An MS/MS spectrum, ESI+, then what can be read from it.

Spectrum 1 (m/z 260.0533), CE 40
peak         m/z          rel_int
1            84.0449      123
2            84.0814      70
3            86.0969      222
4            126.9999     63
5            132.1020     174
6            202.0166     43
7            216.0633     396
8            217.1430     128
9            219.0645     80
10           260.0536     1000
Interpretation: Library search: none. No formula scored well. Precursor loses CO2 to 216.0633. Fragments with one fitting formula: 84.0449 C4H6NO+. Observed at 5.4 min.

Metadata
Source: Triticum aestivum
Acquired on: Thermo Q Exactive HF-X Orbitrap
Strain: Zhoumai 22
Material: grain
Method: positive polarity, C18
Extract: 80% methanol
Run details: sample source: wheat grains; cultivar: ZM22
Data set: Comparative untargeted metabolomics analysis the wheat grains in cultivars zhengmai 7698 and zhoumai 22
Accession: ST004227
